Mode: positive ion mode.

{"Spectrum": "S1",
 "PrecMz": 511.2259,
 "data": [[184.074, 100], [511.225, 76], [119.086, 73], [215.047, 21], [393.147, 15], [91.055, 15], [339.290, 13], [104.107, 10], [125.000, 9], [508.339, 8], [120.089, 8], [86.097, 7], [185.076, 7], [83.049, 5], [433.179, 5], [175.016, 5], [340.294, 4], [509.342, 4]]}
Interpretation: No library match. No formula scored well. Low-mass fragments fit 119.086 C9H11+, 104.107 C5H14NO+, 91.055 C7H7+, 86.097 C5H12N+. tR 597 s.

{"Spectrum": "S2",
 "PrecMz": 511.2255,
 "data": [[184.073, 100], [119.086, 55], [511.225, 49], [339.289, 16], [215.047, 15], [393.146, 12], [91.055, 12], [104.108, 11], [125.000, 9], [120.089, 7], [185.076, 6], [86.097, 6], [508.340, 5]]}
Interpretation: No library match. No formula scored well. Low-mass fragments fit 119.086 C9H11+, 104.108 C5H14NO+, 91.055 C7H7+, 86.097 C5H12N+. tR 599 s.

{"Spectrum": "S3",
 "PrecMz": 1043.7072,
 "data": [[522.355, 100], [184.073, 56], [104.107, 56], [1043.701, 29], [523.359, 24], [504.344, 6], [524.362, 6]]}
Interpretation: Ion formula C52H105N2O14P2+; adduct and structure open. tR 620 s.

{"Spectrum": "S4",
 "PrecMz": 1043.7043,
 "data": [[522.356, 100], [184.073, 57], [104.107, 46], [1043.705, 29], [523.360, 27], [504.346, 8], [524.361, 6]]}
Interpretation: Ion formula C52H105N2O14P2+; adduct and structure open. tR 622 s.

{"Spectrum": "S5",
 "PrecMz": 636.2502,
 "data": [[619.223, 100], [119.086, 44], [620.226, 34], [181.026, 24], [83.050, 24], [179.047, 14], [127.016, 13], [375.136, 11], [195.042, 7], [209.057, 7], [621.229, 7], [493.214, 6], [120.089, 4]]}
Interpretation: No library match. No formula scored well. Mass differences fit NH3 to 619.223. Low-mass fragments fit 119.086 C9H11+, 83.050 C5H7O+. tR 643 s.

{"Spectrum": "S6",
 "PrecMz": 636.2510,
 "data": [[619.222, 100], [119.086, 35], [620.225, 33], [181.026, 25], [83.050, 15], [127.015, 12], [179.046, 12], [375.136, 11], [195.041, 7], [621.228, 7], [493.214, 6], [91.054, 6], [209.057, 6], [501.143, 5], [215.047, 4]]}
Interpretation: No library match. No formula scored well. Mass differences fit NH3 to 619.222. Low-mass fragments fit 119.086 C9H11+, 91.054 C7H7+, 83.050 C5H7O+. tR 647 s.

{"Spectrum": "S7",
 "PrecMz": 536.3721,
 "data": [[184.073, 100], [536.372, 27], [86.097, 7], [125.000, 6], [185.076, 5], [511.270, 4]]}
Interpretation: Likely formula C27H54NO7P ([M+H]+, ion C27H55NO7P+). Likely class: Glycerophospholipids. Estimated probability 0.82. tR 648 s.
Fragment ions: m/z 86.097 C5H12N+; m/z 125.000 C2H6O4P+; m/z 184.073 C5H15NO4P+; m/z 536.372 C27H55NO7P+ precursor

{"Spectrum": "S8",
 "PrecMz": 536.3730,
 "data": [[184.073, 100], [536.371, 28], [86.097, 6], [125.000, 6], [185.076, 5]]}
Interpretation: Likely formula C27H54NO7P ([M+H]+, ion C27H55NO7P+). Likely class: Glycerophospholipids. Estimated probability 0.82. tR 650 s.
Fragment ions: m/z 86.097 C5H12N+; m/z 125.000 C2H6O4P+; m/z 184.073 C5H15NO4P+; m/z 536.371 C27H55NO7P+ precursor

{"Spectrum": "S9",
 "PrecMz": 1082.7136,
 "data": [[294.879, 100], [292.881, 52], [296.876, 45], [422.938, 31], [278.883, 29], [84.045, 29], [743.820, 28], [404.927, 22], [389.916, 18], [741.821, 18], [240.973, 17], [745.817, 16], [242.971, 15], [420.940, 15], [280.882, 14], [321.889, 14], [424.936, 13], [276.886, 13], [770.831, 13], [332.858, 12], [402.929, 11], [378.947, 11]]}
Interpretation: Ion formula probably C62H100NO14+. Another ion of the same compound would help confirm this. Some main peaks are unassigned, so the spectrum may be mixed. tR 662 s.

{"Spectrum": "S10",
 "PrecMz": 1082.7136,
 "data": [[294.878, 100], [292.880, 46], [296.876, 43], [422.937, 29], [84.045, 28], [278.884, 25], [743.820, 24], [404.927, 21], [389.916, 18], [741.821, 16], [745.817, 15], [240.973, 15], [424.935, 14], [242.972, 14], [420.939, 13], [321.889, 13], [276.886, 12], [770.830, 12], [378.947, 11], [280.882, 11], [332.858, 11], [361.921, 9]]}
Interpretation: Ion formula probably C62H100NO14+. Another ion of the same compound would help confirm this. Some main peaks are unassigned, so the spectrum may be mixed. tR 664 s.

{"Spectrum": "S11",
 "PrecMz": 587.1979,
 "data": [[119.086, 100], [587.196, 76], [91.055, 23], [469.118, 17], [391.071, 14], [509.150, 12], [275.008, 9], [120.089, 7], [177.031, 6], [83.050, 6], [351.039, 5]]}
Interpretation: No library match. No formula scored well. Mass differences fit C6H6 to 509.150. Low-mass fragments fit 119.086 C9H11+, 91.055 C7H7+, 83.050 C5H7O+. tR 689 s.

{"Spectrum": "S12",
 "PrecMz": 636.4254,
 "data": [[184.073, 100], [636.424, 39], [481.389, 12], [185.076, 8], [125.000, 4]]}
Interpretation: Tentatively the lipid PC 24:1;O (C32H62NO9P, [M+H]+). Estimated probability 0.83. tR 711 s.
Fragment ions: m/z 125.000 C2H6O4P+; m/z 184.073 C5H15NO4P+; m/z 481.389 C29H53O5+; m/z 636.424 C32H63NO9P+ precursor

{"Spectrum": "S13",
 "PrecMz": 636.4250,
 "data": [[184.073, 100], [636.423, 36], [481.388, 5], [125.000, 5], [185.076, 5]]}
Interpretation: Tentatively the lipid PC 24:1;O (C32H62NO9P, [M+H]+). Estimated probability 0.83. tR 713 s.
Fragment ions: m/z 125.000 C2H6O4P+; m/z 184.073 C5H15NO4P+; m/z 481.388 C29H53O5+; m/z 636.423 C32H63NO9P+ precursor

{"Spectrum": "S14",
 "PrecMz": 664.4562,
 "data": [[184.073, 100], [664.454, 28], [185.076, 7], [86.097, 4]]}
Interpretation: Likely formula C34H66NO9P ([M+H]+, ion C34H67NO9P+). Likely class: Glycerophospholipids. Estimated probability 0.84. tR 714 s.
Fragment ions: m/z 86.097 C5H12N+; m/z 184.073 C5H15NO4P+; m/z 664.454 C34H67NO9P+ precursor

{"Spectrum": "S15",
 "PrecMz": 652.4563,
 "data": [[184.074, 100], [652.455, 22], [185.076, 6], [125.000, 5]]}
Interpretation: Ion formula C33H67NO9P+; adduct and structure open. Likely class: Glycerophospholipids. A better scan would help confirm this. Estimated probability 0.98. tR 715 s.
Fragment ions: m/z 125.000 C2H6O4P+; m/z 184.074 C5H15NO4P+; m/z 652.455 C33H67NO9P+ precursor

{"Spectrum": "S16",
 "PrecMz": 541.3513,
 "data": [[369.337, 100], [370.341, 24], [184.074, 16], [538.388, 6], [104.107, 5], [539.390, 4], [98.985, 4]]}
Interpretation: Probably LPG 20:0, C26H53O9P, as [M+H]+. Estimated probability 0.79. tR 719 s.
Fragment ions: m/z 98.985 H4O4P+; m/z 184.074 C9H12O4+•; m/z 369.337 C23H45O3+

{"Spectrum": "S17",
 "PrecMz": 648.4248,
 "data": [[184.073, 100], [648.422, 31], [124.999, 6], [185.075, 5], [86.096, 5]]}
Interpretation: Ion formula probably C33H63NO9P+. tR 728 s.
Fragment ions: m/z 86.096 C5H12N+; m/z 124.999 C2H6O4P+; m/z 184.073 C5H15NO4P+; m/z 648.422 C33H63NO9P+ precursor

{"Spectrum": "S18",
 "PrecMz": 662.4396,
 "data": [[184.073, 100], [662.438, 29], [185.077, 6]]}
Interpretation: Probably PS O-28:2, C34H64NO9P, as [M+H]+. Estimated probability 0.74. tR 751 s.
Fragment ions: m/z 184.073 C5H15NO4P+; m/z 662.438 C34H65NO9P+ precursor

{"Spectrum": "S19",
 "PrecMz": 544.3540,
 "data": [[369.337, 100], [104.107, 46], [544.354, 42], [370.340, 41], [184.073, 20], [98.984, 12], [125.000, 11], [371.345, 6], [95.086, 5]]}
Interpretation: Ion formula probably C27H56KNO5P+. Another ion of the same compound would help confirm this. tR 753 s.

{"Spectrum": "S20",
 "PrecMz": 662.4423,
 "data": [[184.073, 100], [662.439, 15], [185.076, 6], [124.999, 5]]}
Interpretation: Probably PS O-28:2, C34H64NO9P, as [M+H]+. Estimated probability 0.74. tR 779 s.
Fragment ions: m/z 124.999 C2H6O4P+; m/z 184.073 C5H15NO4P+; m/z 662.439 C34H65NO9P+ precursor

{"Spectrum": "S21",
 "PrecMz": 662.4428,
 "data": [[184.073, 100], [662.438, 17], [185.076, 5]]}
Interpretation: Probably PS O-28:2, C34H64NO9P, as [M+H]+. Estimated probability 0.74. tR 781 s.
Fragment ions: m/z 184.073 C5H15NO4P+; m/z 662.438 C34H65NO9P+ precursor

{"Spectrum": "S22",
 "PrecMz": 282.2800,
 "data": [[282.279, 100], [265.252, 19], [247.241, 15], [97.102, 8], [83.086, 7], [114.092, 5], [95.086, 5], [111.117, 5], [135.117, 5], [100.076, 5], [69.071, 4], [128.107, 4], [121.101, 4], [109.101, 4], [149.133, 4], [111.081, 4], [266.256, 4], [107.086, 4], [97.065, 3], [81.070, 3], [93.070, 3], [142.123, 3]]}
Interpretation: Tentatively the lipid FA 18:1 amide (C18H35NO, [M+H]+). Estimated probability 0.51. tR 843 s.
Fragment ions: m/z 69.071 C5H9+; m/z 81.070 C6H9+; m/z 83.086 C6H11+; m/z 93.070 C7H9+; m/z 95.086 C7H11+; m/z 97.065 C6H9O+; m/z 97.102 C7H13+; m/z 100.076 C5H10NO+; m/z 107.086 C8H11+; m/z 109.101 C8H13+; m/z 111.081 C7H11O+; m/z 111.117 C8H15+; m/z 114.092 C6H12NO+; m/z 121.101 C9H13+; m/z 128.107 C7H14NO+; m/z 135.117 C10H15+; m/z 142.123 C8H16NO+; m/z 149.133 C11H17+; m/z 247.241 C18H31+; m/z 265.252 C18H33O+; m/z 282.279 C18H36NO+ precursor

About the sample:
Organism: Aplysina (sponge)
Preparation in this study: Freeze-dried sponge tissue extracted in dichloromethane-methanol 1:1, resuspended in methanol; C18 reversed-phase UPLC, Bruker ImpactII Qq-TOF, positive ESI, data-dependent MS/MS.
Extract: dichloromethane-methanol (1:1)
Material: frozen sponge tissue
Method: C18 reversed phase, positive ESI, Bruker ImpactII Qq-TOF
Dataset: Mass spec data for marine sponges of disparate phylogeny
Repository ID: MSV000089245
